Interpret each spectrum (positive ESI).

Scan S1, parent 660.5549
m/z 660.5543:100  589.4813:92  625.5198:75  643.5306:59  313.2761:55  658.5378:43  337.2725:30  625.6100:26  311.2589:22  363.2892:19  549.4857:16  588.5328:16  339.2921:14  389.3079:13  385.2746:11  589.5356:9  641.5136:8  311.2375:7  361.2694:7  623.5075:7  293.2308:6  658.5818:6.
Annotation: Ion formula probably C41H74NO5+. (p = 0.78). Observed at 7.5 min.
Peaks:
- 311.2375 C22H31O+
- 311.2589 C19H35O3+
- 313.2761 C22H35N+•
- 337.2725 C21H37O3+
- 339.2921 C24H37N+•
- 363.2892 C23H39O3+
- 549.4857 C35H65O4+ (C6H9NO lost)
- 588.5328 C38H70NO3+ (C3H4O2 lost)
- 589.4813 C37H65O5+ (C4H9N lost)
- 625.5198 C41H69O4+ (H2O + NH3 lost)
- 643.5306 C41H71O5+ (NH3 lost)
- 660.5543 C41H74NO5+ precursor

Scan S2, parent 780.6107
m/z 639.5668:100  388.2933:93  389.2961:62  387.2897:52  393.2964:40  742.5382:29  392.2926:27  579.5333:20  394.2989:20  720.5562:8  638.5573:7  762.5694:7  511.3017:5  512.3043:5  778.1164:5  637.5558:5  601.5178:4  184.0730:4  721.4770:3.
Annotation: Ion formula probably C42H87NO9P+. This ion alone may not settle the call. Observed at 7.3 min.

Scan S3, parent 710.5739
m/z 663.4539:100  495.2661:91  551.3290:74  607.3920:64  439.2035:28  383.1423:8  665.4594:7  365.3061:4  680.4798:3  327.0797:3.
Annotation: Ion formula probably C45H76NO5+. A better scan would help confirm this. Much of the strong signal is not assigned to this ion. Observed at 7.6 min.

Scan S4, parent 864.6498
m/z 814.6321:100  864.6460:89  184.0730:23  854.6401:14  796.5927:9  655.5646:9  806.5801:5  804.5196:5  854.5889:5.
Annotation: Probably PC 42:5, C50H90NO8P, as [M+H]+. (p = 0.73). Observed at 7.4 min.
Peaks:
- 184.0730 C5H15NO4P+
- 655.5646 C43H75O4+
- 814.6321 C46H89NO8P+ (C4H2 lost)
- 864.6460 C50H91NO8P+ precursor

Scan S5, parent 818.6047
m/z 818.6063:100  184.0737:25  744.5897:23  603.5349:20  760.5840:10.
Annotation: Ion formula probably C48H85NO7P+. (p = 0.56). Observed at 7.1 min.
Peaks:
- 184.0737 C5H15NO4P+
- 603.5349 C39H71O4+
- 818.6063 C48H85NO7P+ precursor

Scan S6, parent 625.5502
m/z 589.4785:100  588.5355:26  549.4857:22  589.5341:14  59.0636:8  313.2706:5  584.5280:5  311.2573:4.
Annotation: Ion formula probably C37H73N2O5+. This ion alone may not settle the call. Much of the strong signal is not assigned to this ion. Observed at 7.5 min.

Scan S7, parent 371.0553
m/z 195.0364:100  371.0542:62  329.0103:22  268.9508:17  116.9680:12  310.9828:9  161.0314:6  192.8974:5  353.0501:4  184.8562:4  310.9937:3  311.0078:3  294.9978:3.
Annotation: Likely metal adduct ion. (p = 0.78). Observed at 7.1 min.

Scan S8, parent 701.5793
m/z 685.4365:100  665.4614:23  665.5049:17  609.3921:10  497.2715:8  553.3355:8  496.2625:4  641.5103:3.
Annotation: Ion formula probably C43H77N2O5+. This ion alone may not settle the call. Much of the strong signal is not assigned to this ion. Observed at 7.6 min.

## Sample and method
Organism: Rattus norvegicus
Preparation in this study: Lipid extraction from supraspinatus muscle.
Study design: Rats received bilateral rotator cuff tears of the supraspinatus muscle. Muscle lipidomes were profiled at 0, 10, 30 and 60 days after surgery to follow changes over time.
Sample metadata: time: 30 days after surgery; setting: right shoulder; health: rotator cuff tear; material: supraspinatus muscle
Dataset: Metabolomics Workbench ST000666 - GNPS - Rat Rotator Cuff Lipidomics
